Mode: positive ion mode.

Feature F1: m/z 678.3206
* 70.065/333 C4H8N+
* 130.050/139 C5H8NO3+
* 147.077/513 C5H11N2O3+
* 235.083/869 C10H11N4O3+
* 244.129/999 C10H18N3O4+
* 304.104/1000
* 305.107/177
* 322.115/379
* 417.189/323
* 435.199/172
What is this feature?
Tentative composition C29H44N9O10+. Class: Polypeptides. tR 157 s.

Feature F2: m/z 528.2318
* 70.065/643 C4H8N+
* 71.069/29
* 72.081/187 C4H10N+
* 185.092/35
* 203.103/1000 C8H15N2O4+
* 204.107/84
What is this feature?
Tentative composition C22H34N5O10+. tR 177 s.

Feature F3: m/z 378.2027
* 70.065/1000 C4H8N+
* 72.081/155 C4H10N+
* 86.097/98 C5H12N+
* 116.071/46 C5H10NO2+
* 136.076/44 C8H10NO+
* 169.134/123 C9H17N2O+
* 197.129/114 C10H17N2O2+
* 279.134/592 C14H19N2O4+ loss of C5H9NO
* 280.138/102
* 378.203/80 C19H28N3O5+ precursor
Best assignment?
Tentatively Val-Pro-Tyr, CC(C)C(N)C(=O)N1CCCC1C(=O)NC(Cc1ccc(O)cc1)C(=O)O or a related isomer (C19H27N3O5, [M+H]+). Class: Carboxylic acids and derivatives. tR 178 s.
Chance of each structure for C19H27N3O5 [M+H]+: Val-Pro-Tyr, CC(C)C(N)C(=O)N1CCCC1C(=O)NC(Cc1ccc(O)cc1)C(=O)O (0.67) | none of these (0.33)

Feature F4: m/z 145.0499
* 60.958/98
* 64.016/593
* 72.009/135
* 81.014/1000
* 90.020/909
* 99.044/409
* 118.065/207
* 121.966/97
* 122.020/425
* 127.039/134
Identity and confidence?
Ion formula C6H9O4+; adduct and structure open. Some main peaks are unassigned, so the spectrum may be mixed. tR 143 s.

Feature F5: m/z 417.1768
* 70.065/1000 C4H8N+
* 72.081/92 C4H10N+
* 86.097/156 C5H12N+
* 125.071/397 C6H9N2O+
* 159.092/276 C10H11N2+
* 256.145/210 C15H18N3O+
* 284.140/242 C16H18N3O2+
* 303.098/166 C15H15N2O5+
* 320.124/94 C15H18N3O5+ loss of C5H7NO
* 417.177/99 C20H25N4O6+ precursor
Which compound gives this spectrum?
Likely O=C(O)CC(NC(=O)C(Cc1c[nH]c2ccccc12)NC(=O)C1CCCN1)C(=O)O or a close isomer (C20H24N4O6, [M+H]+). Class: Peptidomimetics. tR 179 s.
Chance of each structure for C20H24N4O6 [M+H]+: O=C(O)CC(NC(=O)C(Cc1c[nH]c2ccccc12)NC(=O)C1CCCN1)C(=O)O (0.71) | none of these (0.29)

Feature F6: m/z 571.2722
* 70.065/469 C4H8N+
* 72.081/546 C4H10N+
* 74.060/72 C3H8NO+
* 185.056/56 C7H9N2O4+
* 187.108/1000 C8H15N2O3+
* 188.112/93
* 240.098/58 C10H14N3O4+
* 268.093/248 C11H14N3O5+
* 286.103/122 C11H16N3O6+
* 367.161/123
What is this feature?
Tentative composition C24H39N6O10+. tR 167 s.

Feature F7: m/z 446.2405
* 70.065/129 C4H8N+
* 84.081/109 C5H10N+
* 86.097/175 C5H12N+
* 146.060/167 C9H8NO+
* 188.071/1000 C11H10NO2+
* 189.075/112
* 197.129/192 C10H17N2O2+
* 205.098/339 C11H13N2O2+
* 225.124/253 C11H17N2O3+
* 242.150/161 C11H20N3O3+
Annotation?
C22H32N5O5+; most likely C22H31N5O5 as [M+H]+. No structure assigned. tR 143 s.
Chance of each structure for C22H31N5O5 [M+H]+: CC(C)CC(NC(=O)C(N)CCC(N)=O)C(=O)NC(Cc1c[nH]c2ccccc12)C(=O)O (0.25) | CCC(C)C(NC(=O)C(N)CCC(N)=O)C(=O)NC(Cc1c[nH]c2ccccc12)C(=O)O (0.06) | CC(C)CC(N)C(=O)NC(CCC(N)=O)C(=O)NC(Cc1c[nH]c2ccccc12)C(=O)O (0.05) | none of these (0.64)

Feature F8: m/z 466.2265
* 70.065/422 C4H8N+
* 72.081/160 C4H10N+
* 86.097/202 C5H12N+
* 120.081/237 C8H10N+
* 129.103/139 C6H13N2O+
* 241.116/169 C9H18N2NaO4+
* 244.129/163 C10H18N3O4+
* 338.169/224
* 421.205/159
* 466.227/1000 C19H33N5NaO7+ precursor
Identity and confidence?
Tentative composition C19H33N5NaO7+. This scan alone may not settle the call. tR 154 s.

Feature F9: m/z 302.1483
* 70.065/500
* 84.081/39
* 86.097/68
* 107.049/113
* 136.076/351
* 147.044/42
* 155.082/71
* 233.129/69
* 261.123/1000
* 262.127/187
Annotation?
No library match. Formula: undetermined. Low-mass fragments fit 155.082 C7H11N2O2+, 136.076 C8H10NO+, 107.049 C7H7O+, 86.097 C5H12N+, 70.065 C4H8N+. Commonly read as 136.076 (tyrosine immonium), 70.065 (proline immonium), though other structures fit. tR 172 s.

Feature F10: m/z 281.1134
* 70.029/271 C3H4NO+
* 74.024/89 C2H4NO2+
* 84.081/96 C5H10N+
* 120.081/1000 C8H10N+
* 121.084/94
* 130.087/47 C6H12NO2+
* 166.086/393 C9H12NO2+
* 235.108/434 C12H15N2O3+ loss of CH2O2
* 236.112/46
* 281.113/158 C13H17N2O5+ precursor
Which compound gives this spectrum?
[M+H]+ of C13H16N2O5; best candidate, uncertain: beta-aspartyl-phenylalanine, NC(CC(=O)NC(Cc1ccccc1)C(=O)O)C(=O)O. tR 146 s.
Chance of each structure for C13H16N2O5 [M+H]+: beta-aspartyl-phenylalanine, NC(CC(=O)NC(Cc1ccccc1)C(=O)O)C(=O)O (0.62) | Asp-Phe, NC(CC(=O)O)C(=O)NC(Cc1ccccc1)C(=O)O (0.05) | none of these (0.33)

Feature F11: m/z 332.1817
* 70.065/82 C4H8N+
* 72.081/1000 C4H10N+
* 86.096/85 C5H12N+
* 118.087/161 C5H12NO2+
* 169.097/176 C8H13N2O2+
* 187.108/332 C8H15N2O3+
* 188.112/50
* 215.103/387 C9H15N2O4+
* 216.106/60
* 233.113/253 C9H17N2O5+ loss of C5H9NO
What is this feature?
Tentatively Val-Asp-Val, CC(C)C(N)C(=O)NC(CC(=O)O)C(=O)NC(C(=O)O)C(C)C or a related isomer (C14H25N3O6, [M+H]+). tR 144 s.
Chance of each structure for C14H25N3O6 [M+H]+: Val-Asp-Val, CC(C)C(N)C(=O)NC(CC(=O)O)C(=O)NC(C(=O)O)C(C)C (0.62) | none of these (0.38)

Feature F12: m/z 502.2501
* 70.065/1000 C4H8N+
* 86.097/63 C5H12N+
* 183.113/81 C9H15N2O2+
* 199.108/360 C9H15N2O3+
* 201.124/63 C9H17N2O3+
* 227.103/441 C10H15N2O4+
* 228.106/55
* 229.119/150 C10H17N2O4+
* 344.182/660 C15H26N3O6+
* 345.185/141
Best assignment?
C21H36N5O9+; most likely C21H35N5O9 as [M+H]+. No structure assigned. Class: Polypeptides. tR 145 s.

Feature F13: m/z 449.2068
* 56.050/169 C3H6N+
* 104.053/1000 C4H10NS+
* 116.071/494 C5H10NO2+
* 130.087/114 C6H12NO2+
* 141.066/94 C6H9N2O2+
* 175.108/140 C7H15N2O3+
* 185.093/471 C8H13N2O3+
* 203.103/180 C8H15N2O4+
* 247.111/292 C10H19N2O3S+
* 316.133/229 C13H22N3O4S+
What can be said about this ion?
Tentatively CSCCC(NC(=O)C(NC(=O)C(N)C(C)O)C(C)O)C(=O)N1CCCC1C(=O)O or a related isomer (C18H32N4O7S, [M+H]+). Class: Carboxylic acids and derivatives. tR 165 s.
Chance of each structure for C18H32N4O7S [M+H]+: CSCCC(NC(=O)C(NC(=O)C(N)C(C)O)C(C)O)C(=O)N1CCCC1C(=O)O (0.56) | none of these (0.44)

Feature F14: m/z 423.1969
* 70.065/1000 C4H8N+
* 84.045/408 C4H6NO+
* 86.097/782 C5H12N+
* 126.055/658 C6H8NO2+
* 132.102/370 C6H14NO2+
* 197.129/442 C10H17N2O2+
* 221.129/351 C12H17N2O2+
* 239.139/464 C12H19N2O3+
* 243.134/812 C11H19N2O4+
* 285.145/684 C13H21N2O5+
Best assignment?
C17H31N2O10+; most likely C17H30N2O10 as [M+H]+. No structure assigned. tR 173 s.

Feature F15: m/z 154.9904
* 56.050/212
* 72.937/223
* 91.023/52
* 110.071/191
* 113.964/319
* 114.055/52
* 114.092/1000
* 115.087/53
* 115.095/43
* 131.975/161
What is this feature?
Probably not a sample metabolite as such: iron adduct ion, FeC4H7N2O+. This scan alone may not settle the call. tR 154 s.

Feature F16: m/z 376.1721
* 70.065/295 C4H8N+
* 84.045/411 C4H6NO+
* 86.097/693 C5H12N+
* 102.055/748 C4H8NO2+
* 116.071/374 C5H10NO2+
* 132.102/432 C6H14NO2+
* 182.045/426 C8H8NO4+
* 199.072/273 C8H11N2O4+
* 217.082/1000 C8H13N2O5+
* 245.077/779 C9H13N2O6+
What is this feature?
Tentatively Asp-Glu-Leu, CC(C)CC(NC(=O)C(CCC(=O)O)NC(=O)C(N)CC(=O)O)C(=O)O or a related isomer (C15H25N3O8, [M+H]+). tR 146 s.
Chance of each structure for C15H25N3O8 [M+H]+: Asp-Glu-Ile, CCC(C)C(NC(=O)C(CCC(=O)O)NC(=O)C(N)CC(=O)O)C(=O)O (0.09) | Asp-Glu-Leu, CC(C)CC(NC(=O)C(CCC(=O)O)NC(=O)C(N)CC(=O)O)C(=O)O (0.08) | none of these (0.83)

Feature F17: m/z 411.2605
* 70.065/370 C4H8N+
* 72.081/103 C4H10N+
* 116.071/145 C5H10NO2+
* 171.149/75 C9H19N2O+
* 199.145/22
* 213.124/1000 C10H17N2O3+
* 214.127/109
Best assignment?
Likely CC(C)C(N)C(=O)NC(C(=O)N1CCCC1C(=O)N1CCCC1C(=O)O)C(C)C or a close isomer (C20H34N4O5, [M+H]+). Class: Polypeptides. tR 160 s.
Chance of each structure for C20H34N4O5 [M+H]+: CC(C)C(N)C(=O)NC(C(=O)N1CCCC1C(=O)N1CCCC1C(=O)O)C(C)C (0.76) | none of these (0.24)

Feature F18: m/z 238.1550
* 70.065/44 C4H8N+
* 72.081/353 C4H10N+
* 98.060/73 C5H8NO+
* 169.134/47 C9H17N2O+ loss of C3H3NO
* 197.129/1000 C10H17N2O2+ loss of C2H3N
* 198.133/111
Identity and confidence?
Tentative composition C12H20N3O2+. tR 174 s.

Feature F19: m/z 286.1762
* 70.065/248 C4H8N+
* 84.081/43 C5H10N+
* 86.097/325 C5H12N+
* 116.071/1000 C5H10NO2+
* 117.074/85
* 143.118/447 C7H15N2O+
* 144.122/57
* 171.113/60 C8H15N2O2+
* 183.059/52
* 269.059/44
What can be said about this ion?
Tentatively Ala-Val-Pro, CC(N)C(=O)NC(C(=O)N1CCCC1C(=O)O)C(C)C or a related isomer (C13H23N3O4, [M+H]+). Class: Carboxylic acids and derivatives. tR 176 s.
Chance of each structure for C13H23N3O4 [M+H]+: Ala-Val-Pro, CC(N)C(=O)NC(C(=O)N1CCCC1C(=O)O)C(C)C (0.51) | Val-Ala-Pro, CC(NC(=O)C(N)C(C)C)C(=O)N1CCCC1C(=O)O (0.04) | CC(C)CC(N)C(=O)NCC(=O)N1CCCC1C(=O)O (0.04) | none of these (0.41)

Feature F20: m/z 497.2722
* 70.065/634 C4H8N+
* 71.069/27
* 86.097/131 C5H12N+
* 127.087/221 C6H11N2O+
* 133.061/53 C4H9N2O3+
* 155.082/307 C7H11N2O2+
* 213.087/113 C9H13N2O4+
* 230.114/1000 C9H16N3O4+
* 231.117/88
* 268.166/33
Best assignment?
Tentatively CCC(C)C(NC(=O)C1CCCN1C(=O)CN)C(=O)N1CCCC1C(=O)NC(CC(N)=O)C(=O)O or a related isomer (C22H36N6O7, [M+H]+). Class: Polypeptides. tR 172 s.
Chance of each structure for C22H36N6O7 [M+H]+: CCC(C)C(NC(=O)C1CCCN1C(=O)CN)C(=O)N1CCCC1C(=O)NC(CC(N)=O)C(=O)O (0.20) | CC(C)CC(NC(=O)C1CCCN1C(=O)CN)C(=O)N1CCCC1C(=O)NC(CC(N)=O)C(=O)O (in silico) (0.06) | none of these (0.74)

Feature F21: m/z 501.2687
* 70.065/1000 C4H8N+
* 86.097/142 C5H12N+
* 127.087/88 C6H11N2O+
* 129.102/100 C6H13N2O+
* 155.082/357 C7H11N2O2+
* 212.103/231 C9H14N3O3+
* 216.098/115 C8H14N3O4+
* 313.151/109 C13H21N4O5+
* 331.161/729 C13H23N4O6+
* 332.164/114
What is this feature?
C21H37N6O8+; most likely C21H36N6O8 as [M+H]+. No structure assigned. Class: Polypeptides. tR 169 s.

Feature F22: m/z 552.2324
* 70.065/495 C4H8N+
* 136.076/609 C8H10NO+
* 137.080/43
* 159.076/55 C6H11N2O3+
* 187.072/28
* 203.103/1000 C8H15N2O4+
* 204.106/88
* 305.113/31
* 366.166/24
Annotation?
Tentatively CC(NC(=O)C(N)CC(=O)O)C(=O)NC(Cc1ccc(O)cc1)C(=O)N1CCCC1C(=O)NC(CO)C(=O)O or a related isomer (C24H33N5O10, [M+H]+). Class: Polypeptides. tR 147 s.
Chance of each structure for C24H33N5O10 [M+H]+: CC(NC(=O)C(N)CC(=O)O)C(=O)NC(Cc1ccc(O)cc1)C(=O)N1CCCC1C(=O)NC(CO)C(=O)O (0.24) | NCC(=O)NC(CCC(=O)O)C(=O)NC(Cc1ccc(O)cc1)C(=O)N1CCCC1C(=O)NC(CO)C(=O)O (in silico) (0.03) | none of these (0.73)

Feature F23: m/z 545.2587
* 70.065/777 C4H8N+
* 86.097/356 C5H12N+
* 133.061/78 C4H9N2O3+
* 203.103/43 C8H15N2O4+
* 213.087/119 C9H13N2O4+
* 215.139/121 C10H19N2O3+
* 230.114/1000 C9H16N3O4+
* 231.118/79
* 244.129/43 C10H18N3O4+
* 332.146/104 C13H22N3O7+
Annotation?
C22H37N6O10+; most likely C22H36N6O10 as [M+H]+. No structure assigned. tR 146 s.

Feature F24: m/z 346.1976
* 70.065/140 C4H8N+
* 72.081/1000 C4H10N+
* 86.097/622 C5H12N+
* 102.055/152 C4H8NO2+
* 118.087/135 C5H12NO2+
* 183.113/272 C9H15N2O2+
* 199.181/183 C11H23N2O+
* 201.124/606 C9H17N2O3+
* 229.118/677 C10H17N2O4+
* 230.122/97
Annotation?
C15H28N3O6+; most likely C15H27N3O6 as [M+H]+. No structure assigned. tR 153 s.
Chance of each structure for C15H27N3O6 [M+H]+: Val-Glu-Val, CC(C)C(N)C(=O)NC(CCC(=O)O)C(=O)NC(C(=O)O)C(C)C (0.28) | Glu-Val-Val, CC(C)C(NC(=O)C(NC(=O)C(N)CCC(=O)O)C(C)C)C(=O)O (0.10) | none of these (0.62)

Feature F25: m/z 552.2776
* 70.065/240 C4H8N+
* 86.097/139 C5H12N+
* 110.071/1000 C5H8N3+
* 111.075/57
* 136.076/172 C8H10NO+
* 185.093/135 C8H13N2O3+
* 203.103/247
* 209.104/90 C9H13N4O2+
* 213.087/151 C9H13N2O4+
* 227.114/202 C9H15N4O3+
Best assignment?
Tentative composition C24H38N7O8+. Class: Polypeptides. This scan alone may not settle the call. tR 158 s.

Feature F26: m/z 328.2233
* 70.065/143 C4H8N+
* 72.081/314 C4H10N+
* 86.097/643 C5H12N+
* 87.100/36
* 116.071/1000 C5H10NO2+
* 117.074/52
* 185.165/639 C10H21N2O+
* 186.169/77
* 213.160/245 C11H21N2O2+
* 214.163/34
Best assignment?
Tentatively Leu-Val-Pro, CC(C)CC(N)C(=O)NC(C(=O)N1CCCC1C(=O)O)C(C)C or a related isomer (C16H29N3O4, [M+H]+). Class: Carboxylic acids and derivatives. tR 175 s.
Chance of each structure for C16H29N3O4 [M+H]+: Ile-Val-Pro, CCC(C)C(N)C(=O)NC(C(=O)N1CCCC1C(=O)O)C(C)C (0.10) | Val-Ile-Pro, CCC(C)C(NC(=O)C(N)C(C)C)C(=O)N1CCCC1C(=O)O (0.08) | Leu-Val-Pro, CC(C)CC(N)C(=O)NC(C(=O)N1CCCC1C(=O)O)C(C)C (0.06) | Val-Leu-Pro, CC(C)CC(NC(=O)C(N)C(C)C)C(=O)N1CCCC1C(=O)O (0.04) | none of these (0.72)

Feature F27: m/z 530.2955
* 70.066/246 C4H8N+
* 72.081/1000 C4H10N+
* 86.097/398 C5H12N+
* 129.103/313 C6H13N2O+
* 147.077/304 C5H11N2O3+
* 171.113/212 C8H15N2O2+
* 227.066/196 C9H11N2O5+
* 244.093/334 C9H14N3O5+
* 244.130/101 C10H18N3O4+
* 261.120/429 C9H17N4O5+
Annotation?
Tentatively CCC(C)C(N)C(=O)NCC(=O)NC(C(=O)NC(CC(N)=O)C(=O)NC(CCC(N)=O)C(=O)O)C(C)C or a related isomer (C22H39N7O8, [M+H]+). Class: Polypeptides. tR 143 s.
Chance of each structure for C22H39N7O8 [M+H]+: CCC(C)C(N)C(=O)NCC(=O)NC(C(=O)NC(CC(N)=O)C(=O)NC(CCC(N)=O)C(=O)O)C(C)C (0.31) | none of these (0.69)

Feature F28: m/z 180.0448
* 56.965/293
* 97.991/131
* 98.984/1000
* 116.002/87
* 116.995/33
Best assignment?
Probably not a sample metabolite as such: calcium adduct ion, CaC6H10N3O+. tR 150 s.

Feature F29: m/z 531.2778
* 70.065/425 C4H8N+
* 72.081/41 C4H10N+
* 84.081/44 C5H10N+
* 86.096/300 C5H12N+
* 130.050/41 C5H8NO3+
* 147.077/275 C5H11N2O3+
* 201.124/36
* 227.103/70 C10H15N2O4+
* 244.129/1000 C10H18N3O4+
* 245.133/159
What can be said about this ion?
Tentative composition C22H39N6O9+. This spectrum alone may not be enough to confirm it. tR 147 s.

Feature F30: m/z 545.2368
* 70.065/1000 C4H8N+
* 72.081/144 C4H10N+
* 86.097/583 C5H12N+
* 102.055/180 C4H8NO2+
* 125.071/405 C6H9N2O+
* 159.092/157 C10H11N2+
* 187.072/130 C7H11N2O4+
* 231.098/201 C9H15N2O5+
* 256.145/243 C15H18N3O+
* 284.140/282 C16H18N3O2+
What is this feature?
C25H33N6O8+; most likely C25H32N6O8 as [M+H]+. No structure assigned. Class: Polypeptides. This scan alone may not settle the call. tR 169 s.
Chance of each structure for C25H32N6O8 [M+H]+: NC(=O)CCC(NC(=O)C(CC(=O)O)NC(=O)C(Cc1c[nH]c2ccccc12)NC(=O)C1CCCN1)C(=O)O (in silico) (0.17) | none of these (0.83)

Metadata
Sample origin: Staphylococcus aureus
MS platform: Q Exactive
Preparation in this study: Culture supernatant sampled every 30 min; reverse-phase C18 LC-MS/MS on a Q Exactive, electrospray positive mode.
Run details: material: culture supernatant; medium: RPMI + 10% LB; time: 150 min; method: C18 reverse phase, positive ESI, Q Exactive; strain: USA300
Data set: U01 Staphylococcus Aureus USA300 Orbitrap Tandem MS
Keywords: RPMI, CA-MHB, Exometabolomics
Accession: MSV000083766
